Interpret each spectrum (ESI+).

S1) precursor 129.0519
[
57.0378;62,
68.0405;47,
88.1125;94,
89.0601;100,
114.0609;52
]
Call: Best ion formula, uncertain: C4H10NaO3+. Much of the strong signal is not assigned to this ion. Eluted at 714 s.

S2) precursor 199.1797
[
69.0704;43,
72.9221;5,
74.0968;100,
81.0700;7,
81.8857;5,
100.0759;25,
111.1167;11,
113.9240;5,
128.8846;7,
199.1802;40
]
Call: Main product ions: 111.1167 C8H15+, 100.0759 C5H10NO+, 74.0968 C4H12N+, 69.0704 C5H9+. Best ion formula, uncertain: C11H23N2O+. Eluted at 716 s.
Candidates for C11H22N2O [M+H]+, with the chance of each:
0.14 N-(2,2,6,6-tetramethylpiperidin-4-yl)acetamide, CC(=O)NC1CC(C)(C)NC(C)(C)C1
0.05 3-cyclohexyl-1,1-diethylurea, CCN(CC)C(=O)NC1CCCCC1
0.81 not listed

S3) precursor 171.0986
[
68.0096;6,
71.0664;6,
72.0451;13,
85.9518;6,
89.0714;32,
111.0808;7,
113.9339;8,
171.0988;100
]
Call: Unknown. Eluted at 719 s.

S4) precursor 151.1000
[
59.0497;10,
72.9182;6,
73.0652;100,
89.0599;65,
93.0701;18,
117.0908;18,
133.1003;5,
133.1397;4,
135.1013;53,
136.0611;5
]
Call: Fragments with one fitting formula: 93.0701 C7H9+. Eluted at 720 s.

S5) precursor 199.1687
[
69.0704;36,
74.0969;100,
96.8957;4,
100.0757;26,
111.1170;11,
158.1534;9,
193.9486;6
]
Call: The ion is C12H23O2+. This scan alone may not settle the call. Much of the strong signal is not assigned to this ion. Eluted at 721 s.

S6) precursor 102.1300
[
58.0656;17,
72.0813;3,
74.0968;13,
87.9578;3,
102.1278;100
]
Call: Ion C6H16N+, likely [M+H]+ of C6H15N; structure open. Eluted at 736 s.
Candidates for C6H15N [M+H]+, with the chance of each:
0.32 Triethylamine, CCN(CC)CC
0.23 hexylamine, CCCCCCN
0.06 methanidyl(pentan-2-yl)azanium, [CH2-][NH2+]C(C)CCC
0.03 N,N-dimethylbutylamine, CCCCN(C)C
0.36 not listed

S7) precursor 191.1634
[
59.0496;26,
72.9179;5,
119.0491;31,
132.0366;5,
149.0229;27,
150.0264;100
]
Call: Best ion formula, uncertain: C10H23O3+. Much of the strong signal is not assigned to this ion. Eluted at 742 s.

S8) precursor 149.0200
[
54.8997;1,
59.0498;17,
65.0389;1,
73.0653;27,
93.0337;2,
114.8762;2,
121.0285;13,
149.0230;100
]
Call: Fragments with one fitting formula: 65.0389 C5H5+. Eluted at 766 s.

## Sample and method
Organisms in the study include: Bacteria, Fungi
MS platform: Q Exactive Plus
Sample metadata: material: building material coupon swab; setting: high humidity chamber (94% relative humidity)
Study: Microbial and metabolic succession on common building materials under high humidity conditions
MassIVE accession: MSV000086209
